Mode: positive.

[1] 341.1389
107.0491(75%) [C7H7O+]  137.0597(100%) [C8H9O2+]  147.0444(10%) [C9H7O2+]  177.0542(10%) [C10H9O3+]  178.0580(14%)  187.0752(38%) [C12H11O2+]  189.0910(17%) [C12H13O2+]  217.0860(19%) [C13H13O3+]  251.1064(10%) [C17H15O2+]  263.1067(13%) [C18H15O2+]  279.1011(13%) [C18H15O3+]  291.1011(40%) [C19H15O3+]  311.1271(18%) [C19H19O4+]  323.1274(31%) [C20H19O4+]
Call: Tentatively pinoresinol, COc1cc(C2OCC3C(c4ccc(O)c(OC)c4)OCC23)ccc1O (C20H22O6, [M+H-H2O]+). Estimated probability 0.66. Retention 124 s.
Chance of each structure for C20H22O6 [M+H-H2O]+: pinoresinol, COc1cc(C2OCC3C(c4ccc(O)c(OC)c4)OCC23)ccc1O: 66%; COc1cc(C2c3cc(O)c(OC)cc3CC3C(O)OCC23)ccc1O: 8%; COc1cc(C2c3cc(O)c(OC)cc3C(O)C3COCC23)ccc1O: 7%; not listed: 19%

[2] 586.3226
85.0285(20%) [C4H5O2+]  94.0649(14%) [C6H8N+]  97.0288(12%) [C5H5O2+]  123.0440(91%) [C7H7O2+]  137.0599(18%) [C8H9O2+]  151.0392(13%) [C8H7O3+]  167.0704(14%) [C9H11O3+]  235.0966(15%) [C13H15O4+]  285.0964(8%) [C13H17O7+]  328.2269(13%) [C21H30NO2+]  346.2371(12%) [C21H32NO3+]  424.2693(100%) [C23H38NO6+]  425.2742(24%)  586.3200(14%) [C29H48NO11+ precursor]
Call: Best ion formula, uncertain: C29H48NO11+. Estimated probability 0.52. Retention 127 s.

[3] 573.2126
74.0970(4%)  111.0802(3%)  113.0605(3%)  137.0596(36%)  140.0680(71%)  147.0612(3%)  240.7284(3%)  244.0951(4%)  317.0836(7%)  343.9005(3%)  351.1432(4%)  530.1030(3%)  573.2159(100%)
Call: Best ion formula, uncertain: C24H38NaO14+. This ion alone may not settle the call. Retention 114 s.

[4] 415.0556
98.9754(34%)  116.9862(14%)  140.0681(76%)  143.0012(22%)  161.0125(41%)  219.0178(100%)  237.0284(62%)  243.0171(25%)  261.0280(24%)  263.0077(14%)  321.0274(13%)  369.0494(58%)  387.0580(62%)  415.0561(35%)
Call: Likely metal adduct ion. Estimated probability 0.83. Retention 45 s.

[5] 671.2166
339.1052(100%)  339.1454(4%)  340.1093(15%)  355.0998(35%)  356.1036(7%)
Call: Ranked ion formulas (unconfirmed): C24H40N4O16P+ (95% of fragment height). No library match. Retention 35 s.

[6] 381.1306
137.0597(10%) [C8H9O2+]  161.0598(5%) [C10H9O2+]  162.0676(8%)  202.0599(100%) [C10H11NaO3+•]  203.0633(10%)  297.0751(4%) [C17H13O5+]  364.2483(6%)
Call: Best ion formula, uncertain: C20H22NaO6+. Estimated probability 0.78. Retention 130 s.

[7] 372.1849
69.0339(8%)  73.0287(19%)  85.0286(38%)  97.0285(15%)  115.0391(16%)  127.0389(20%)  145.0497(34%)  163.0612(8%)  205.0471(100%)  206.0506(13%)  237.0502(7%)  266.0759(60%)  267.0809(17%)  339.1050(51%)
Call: By mass alone: 115.0391 C5H7O3+, 97.0285 C5H5O2+, 85.0286 C4H5O2+, 73.0287 C3H5O2+, 69.0339 C4H5O+. Formula: undetermined. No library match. Retention 41 s.

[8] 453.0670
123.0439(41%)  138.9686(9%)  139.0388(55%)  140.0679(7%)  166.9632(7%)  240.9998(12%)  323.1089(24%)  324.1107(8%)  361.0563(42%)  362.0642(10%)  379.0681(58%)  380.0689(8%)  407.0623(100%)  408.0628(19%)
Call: Neutral losses: CH2O2 to 407.0623, C2H2O3 to 379.0681. Formula: undetermined. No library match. Retention 71 s.

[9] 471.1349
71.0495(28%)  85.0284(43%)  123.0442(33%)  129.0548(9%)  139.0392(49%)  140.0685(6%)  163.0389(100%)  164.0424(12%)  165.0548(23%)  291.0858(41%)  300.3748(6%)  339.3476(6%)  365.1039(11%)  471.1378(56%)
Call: By mass alone: 139.0392 C7H7O3+, 129.0548 C6H9O3+, 123.0442 C7H7O2+, 85.0284 C4H5O2+, 71.0495 C4H7O+. Ranked ion formulas (unconfirmed): C18H23N4O11+ (78% of fragment height). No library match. Retention 81 s.

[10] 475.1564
89.0598(53%) [C4H9O2+]  133.0859(36%) [C6H13O3+]  140.0684(6%)  176.0445(10%) [C8H9NaO3+•]  177.1123(9%) [C8H17O4+]  218.0550(4%)  249.0732(100%) [C11H14NaO5+]  249.1096(6%) [C12H18NaO4+]  250.0769(10%)  267.1562(8%)
Call: The ion is C22H28NaO10+. This scan alone may not settle the call. Estimated probability 0.92. Retention 135 s.

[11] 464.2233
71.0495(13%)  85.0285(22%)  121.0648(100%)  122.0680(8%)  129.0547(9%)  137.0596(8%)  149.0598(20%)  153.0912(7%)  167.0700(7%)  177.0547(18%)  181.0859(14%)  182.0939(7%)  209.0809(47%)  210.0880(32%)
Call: By mass alone: 129.0547 C6H9O3+, 85.0285 C4H5O2+, 71.0495 C4H7O+. Formula: undetermined. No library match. Retention 135 s.

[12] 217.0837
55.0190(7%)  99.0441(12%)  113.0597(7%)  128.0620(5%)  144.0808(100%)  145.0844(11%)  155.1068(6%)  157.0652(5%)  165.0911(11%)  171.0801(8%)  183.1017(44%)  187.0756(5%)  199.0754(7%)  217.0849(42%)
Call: By mass alone: 144.0808 C10H10N+, 113.0597 C6H9O2+, 99.0441 C5H7O2+. Formula: undetermined. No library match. Retention 94 s.

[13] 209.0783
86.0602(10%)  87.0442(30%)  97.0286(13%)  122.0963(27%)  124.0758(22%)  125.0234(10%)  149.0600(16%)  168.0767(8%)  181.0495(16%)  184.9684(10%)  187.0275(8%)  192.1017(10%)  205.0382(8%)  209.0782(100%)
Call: Best ion formula, uncertain: C9H14NaO4+. This ion alone may not settle the call. Retention 57 s.

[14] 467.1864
123.0442(3%) [C7H7O2+]  127.0389(1%) [C6H7O3+]  137.0599(6%) [C8H9O2+]  149.0236(4%) [C8H5O3+]  153.0183(23%) [C7H5O4+]  167.0700(2%) [C9H11O3+]  195.0290(3%) [C9H7O5+]  231.0645(3%) [C13H11O4+]  259.0602(7%)  287.0555(1%)  287.1258(4%) [C15H20NaO4+]  305.0665(6%)  449.1787(3%) [C21H30NaO9+]  467.1889(100%) [C21H32NaO10+ precursor]
Call: Likely formula C21H32O10 ([M+Na]+, ion C21H32NaO10+). Estimated probability 0.79. Retention 93 s.

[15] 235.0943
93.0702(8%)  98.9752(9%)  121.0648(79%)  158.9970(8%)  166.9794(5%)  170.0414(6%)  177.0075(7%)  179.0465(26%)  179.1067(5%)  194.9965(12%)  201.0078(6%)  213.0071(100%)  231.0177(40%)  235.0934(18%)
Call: The ion is C11H16NaO4+. This ion alone may not settle the call. Much of the strong signal is not assigned to this ion. Retention 80 s.

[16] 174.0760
60.0449(30%) [C2H6NO+]  69.0338(10%) [C4H5O+]  84.0446(22%) [C4H6NO+]  85.0285(10%) [C4H5O2+]  95.0857(11%)  97.0285(52%) [C5H5O2+]  114.0550(35%) [C5H8NO2+]  115.0393(9%) [C5H7O3+]  122.0194(19%)  128.1436(11%)  130.1228(14%)  150.0143(30%)  156.1391(9%)  174.0763(100%) [C7H12NO4+ precursor]
Call: Likely formula C7H11NO4 ([M+H]+, ion C7H12NO4+). Estimated probability 0.79. Retention 95 s.

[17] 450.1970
73.0287(24%) [C3H5O2+]  85.0285(96%) [C4H5O2+]  97.0284(42%) [C5H5O2+]  115.0389(26%) [C5H7O3+]  121.0648(100%) [C8H9O+]  127.0390(37%) [C6H7O3+]  133.0496(32%) [C5H9O4+]  145.0496(60%) [C6H9O4+]  187.0753(46%) [C12H11O2+]  205.0860(29%) [C12H13O3+]  217.0863(20%) [C13H13O3+]  229.0866(15%) [C14H13O3+]  247.0961(15%) [C14H15O4+]  265.1067(14%)
Call: Tentatively OCC1OC(OCCc2ccc(O)cc2)C(OC2OCC(O)C(O)C2O)C(O)C1O or a related isomer (C19H28O11, [M+NH4]+). Likely class: Organooxygen compounds. Estimated probability 0.52. Retention 87 s.
Chance of each structure for C19H28O11 [M+NH4]+: OCC1OC(OCCc2ccc(O)cc2)C(OC2OCC(O)C(O)C2O)C(O)C1O: 29%; OCCc1ccc(OC2OC(COC3OCC(O)C(O)C3O)C(O)C(O)C2O)cc1: 9%; Oc1ccc(CCOC2OC(COC3OCC(O)C(O)C3O)C(O)C(O)C2O)cc1: 8%; Darendoside A, OCC1OC(OCCc2ccc(O)cc2)C(OC2OCC(O)(CO)C2O)C(O)C1O: 3%; not listed: 51%

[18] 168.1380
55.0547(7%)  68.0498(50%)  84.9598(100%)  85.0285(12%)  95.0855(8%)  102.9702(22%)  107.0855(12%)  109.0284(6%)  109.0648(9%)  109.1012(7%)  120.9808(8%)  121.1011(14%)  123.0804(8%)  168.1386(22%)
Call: The ion is C10H18NO+. Much of the strong signal is not assigned to this ion. Retention 131 s.

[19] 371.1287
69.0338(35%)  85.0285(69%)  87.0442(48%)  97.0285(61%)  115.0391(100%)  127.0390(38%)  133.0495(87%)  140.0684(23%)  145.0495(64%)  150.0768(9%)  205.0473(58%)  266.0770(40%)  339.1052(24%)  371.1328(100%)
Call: By mass alone: 127.0390 C6H7O3+, 115.0391 C5H7O3+, 97.0285 C5H5O2+, 87.0442 C4H7O2+, 85.0285 C4H5O2+, 69.0338 C4H5O+. Formula: undetermined. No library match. Retention 35 s.

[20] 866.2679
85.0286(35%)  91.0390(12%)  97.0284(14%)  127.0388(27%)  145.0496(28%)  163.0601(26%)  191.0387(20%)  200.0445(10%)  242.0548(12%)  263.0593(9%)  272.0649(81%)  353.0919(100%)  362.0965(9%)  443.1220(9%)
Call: By mass alone: 91.0390 C3H7O3+, 85.0286 C4H5O2+. Formula: undetermined. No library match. Retention 20 s.

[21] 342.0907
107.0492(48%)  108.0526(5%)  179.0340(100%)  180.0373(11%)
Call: Tentatively Esculin, O=c1ccc2cc(OC3OC(CO)C(O)C(O)C3O)c(O)cc2o1 or a related isomer (C15H16O9, [M+H]+). The selected precursor is its M+1 isotope peak. Estimated probability 0.64. Retention 75 s.

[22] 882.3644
85.0286(30%) [C4H5O2+]  87.0442(32%) [C4H7O2+]  97.0285(46%) [C5H5O2+]  115.0390(100%) [C5H7O3+]  121.0649(37%) [C8H9O+]  133.0495(88%) [C5H9O4+]  145.0495(21%) [C6H9O4+]  145.0650(36%) [C10H9O+]  150.0766(20%) [C5H12NO4+]  163.0749(24%) [C10H11O2+]  187.0754(18%) [C12H11O2+]  205.0855(23%) [C12H13O3+]  217.0862(26%) [C13H13O3+]  235.0970(19%) [C13H15O4+]
Call: Best ion formula, uncertain: C38H60NO22+. This ion alone may not settle the call. Estimated probability 0.73. Retention 95 s.

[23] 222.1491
58.0657(7%) [C3H8N+]  87.0442(39%) [C4H7O2+]  119.0493(8%) [C8H7O+]  130.0651(12%)  136.1121(80%) [C9H14N+]  137.1152(7%)  148.0752(5%) [C9H10NO+]  158.0603(5%)  163.0392(8%)  163.0758(6%) [C10H11O2+]  176.0706(28%)  178.1227(9%) [C11H16NO+]  204.0654(5%)  222.1489(100%) [C13H20NO2+ precursor]
Call: Best ion formula, uncertain: C13H20NO2+. Estimated probability 0.83. Retention 106 s.

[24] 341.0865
107.0491(30%) [C7H7O+]  179.0339(100%) [C9H7O4+]  180.0371(10%)
Call: Likely Esculin, O=c1ccc2cc(OC3OC(CO)C(O)C(O)C3O)c(O)cc2o1 or a close isomer (C15H16O9, [M+H]+). Estimated probability 0.74. Retention 78 s.
Chance of each structure for C15H16O9 [M+H]+: Esculin, O=c1ccc2cc(OC3OC(CO)C(O)C(O)C3O)c(O)cc2o1: 74%; Daphnin, O=c1ccc2ccc(OC3OC(CO)C(O)C(O)C3O)c(O)c2o1: 3%; not listed: 23%

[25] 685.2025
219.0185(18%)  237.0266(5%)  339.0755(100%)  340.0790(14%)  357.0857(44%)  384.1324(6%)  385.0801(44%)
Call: Ranked ion formulas (unconfirmed): C36H33N2O12+ (74% of fragment height). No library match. Retention 70 s.

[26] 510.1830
74.9589(5%)  85.0284(54%) [C4H5O2+]  97.0283(5%) [C5H5O2+]  123.0441(32%) [C7H7O2+]  125.0597(10%) [C7H9O2+]  127.0389(22%) [C6H7O3+]  137.0585(5%)  145.0494(39%) [C6H9O4+]  151.0387(12%) [C8H7O3+]  169.0495(100%) [C8H9O4+]  243.7970(6%)  261.8340(7%)  478.3466(6%)
Call: Tentatively COc1cc(C(=O)OC2OC(CO)C(O)C(O)C2O)ccc1OC1OC(CO)C(O)C(O)C1O or a related isomer (C20H28O14, [M+NH4]+). Estimated probability 0.51. Retention 37 s.

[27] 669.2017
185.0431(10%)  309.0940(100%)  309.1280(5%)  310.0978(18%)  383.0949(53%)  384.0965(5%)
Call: Ranked ion formulas (unconfirmed): C24H38N4O16P+ (84% of fragment height). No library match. Retention 58 s.

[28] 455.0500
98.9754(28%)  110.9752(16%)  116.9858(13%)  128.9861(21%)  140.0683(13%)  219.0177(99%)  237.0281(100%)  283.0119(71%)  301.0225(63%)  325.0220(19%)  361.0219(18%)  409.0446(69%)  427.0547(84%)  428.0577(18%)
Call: Likely metal adduct ion. Estimated probability 0.52. Retention 113 s.

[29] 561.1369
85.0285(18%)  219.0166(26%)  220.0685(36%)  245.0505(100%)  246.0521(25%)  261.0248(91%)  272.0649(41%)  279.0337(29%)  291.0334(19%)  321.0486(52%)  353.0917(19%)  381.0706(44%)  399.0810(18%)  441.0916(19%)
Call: By mass alone: 85.0285 C4H5O2+. Formula: undetermined. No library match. Retention 18 s.

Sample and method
Organism or sample type: Mus musculus
Mass spectrometer: Q Exactive
Study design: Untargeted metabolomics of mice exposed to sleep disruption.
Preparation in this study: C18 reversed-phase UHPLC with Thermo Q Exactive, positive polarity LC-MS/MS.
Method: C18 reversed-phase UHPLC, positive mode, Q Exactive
Strain: C57BL/6N
Treatment: sleep disruption (group not specified)
Dataset: ONR MouseStudy
Keywords: Sleep disruption
Repository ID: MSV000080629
